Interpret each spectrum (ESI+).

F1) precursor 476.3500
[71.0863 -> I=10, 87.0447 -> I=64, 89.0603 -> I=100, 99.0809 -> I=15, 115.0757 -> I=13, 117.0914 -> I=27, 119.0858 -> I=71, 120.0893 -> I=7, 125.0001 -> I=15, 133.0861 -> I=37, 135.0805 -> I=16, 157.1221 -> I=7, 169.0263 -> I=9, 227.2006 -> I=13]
Fragments with one fitting formula: 119.0858 C9H11+, 117.0914 C6H13O2+, 115.0757 C6H11O2+, 99.0809 C6H11O+, 89.0603 C4H9O2+, 87.0447 C4H7O2+, 71.0863 C5H11+. Elutes at 1462 s.

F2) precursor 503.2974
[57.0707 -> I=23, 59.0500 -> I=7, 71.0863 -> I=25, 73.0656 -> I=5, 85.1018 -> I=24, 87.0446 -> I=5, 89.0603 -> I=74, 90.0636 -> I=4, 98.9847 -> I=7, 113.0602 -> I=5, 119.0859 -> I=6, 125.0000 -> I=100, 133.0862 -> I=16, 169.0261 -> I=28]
Fragments with one fitting formula: 119.0859 C9H11+, 113.0602 C6H9O2+, 89.0603 C4H9O2+, 87.0446 C4H7O2+, 85.1018 C6H13+, 73.0656 C4H9O+, 71.0863 C5H11+, 59.0500 C3H7O+, 57.0707 C4H9+. Elutes at 1460 s.

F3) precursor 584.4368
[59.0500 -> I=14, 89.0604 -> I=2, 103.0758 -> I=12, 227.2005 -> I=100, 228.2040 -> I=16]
Fragments with one fitting formula: 103.0758 C5H11O2+, 59.0500 C3H7O+. Elutes at 1458 s.

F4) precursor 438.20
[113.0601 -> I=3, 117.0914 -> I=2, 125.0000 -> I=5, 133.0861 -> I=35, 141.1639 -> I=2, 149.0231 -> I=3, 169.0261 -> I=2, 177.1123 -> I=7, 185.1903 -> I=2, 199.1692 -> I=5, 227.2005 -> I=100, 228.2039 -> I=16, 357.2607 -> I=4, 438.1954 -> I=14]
Unknown. Elutes at 1459 s.

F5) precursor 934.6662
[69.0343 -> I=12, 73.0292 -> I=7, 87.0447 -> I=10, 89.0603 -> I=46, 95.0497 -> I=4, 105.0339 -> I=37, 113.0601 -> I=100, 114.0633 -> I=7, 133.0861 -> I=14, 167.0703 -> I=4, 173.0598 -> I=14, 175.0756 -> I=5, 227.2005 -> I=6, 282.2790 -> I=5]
Fragments with one fitting formula: 113.0601 C6H9O2+, 89.0603 C4H9O2+, 87.0447 C4H7O2+, 73.0292 C3H5O2+, 69.0343 C4H5O+. Elutes at 1459 s.

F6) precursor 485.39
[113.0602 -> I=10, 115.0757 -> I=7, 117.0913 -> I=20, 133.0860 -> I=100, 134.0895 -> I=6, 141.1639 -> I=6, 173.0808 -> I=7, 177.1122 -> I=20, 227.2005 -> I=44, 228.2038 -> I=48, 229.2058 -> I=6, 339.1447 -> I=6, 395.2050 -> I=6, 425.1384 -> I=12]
Fragments with one fitting formula: 117.0913 C6H13O2+, 115.0757 C6H11O2+, 113.0602 C6H9O2+. Elutes at 1461 s.

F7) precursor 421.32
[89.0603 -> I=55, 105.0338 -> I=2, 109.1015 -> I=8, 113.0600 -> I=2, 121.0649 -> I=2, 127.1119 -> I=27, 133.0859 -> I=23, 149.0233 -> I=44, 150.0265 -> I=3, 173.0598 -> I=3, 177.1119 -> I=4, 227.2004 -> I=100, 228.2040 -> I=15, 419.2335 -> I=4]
Fragments with one fitting formula: 109.1015 C8H13+, 89.0603 C4H9O2+. Elutes at 1461 s.

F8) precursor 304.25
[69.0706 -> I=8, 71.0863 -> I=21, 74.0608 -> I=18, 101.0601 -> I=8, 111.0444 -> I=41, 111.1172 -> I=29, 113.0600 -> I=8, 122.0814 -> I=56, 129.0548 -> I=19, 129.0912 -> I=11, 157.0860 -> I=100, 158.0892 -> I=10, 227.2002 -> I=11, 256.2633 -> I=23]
Fragments with one fitting formula: 122.0814 C4H12NO3+, 111.1172 C8H15+, 101.0601 C5H9O2+, 74.0608 C3H8NO+, 71.0863 C5H11+, 69.0706 C5H9+. Elutes at 1460 s.

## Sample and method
Source: Theonella swinhoei
MS platform: Q Exactive
Preparation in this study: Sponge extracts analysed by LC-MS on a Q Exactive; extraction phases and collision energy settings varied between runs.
Dataset: Theonella swinhoei (white chemotype)
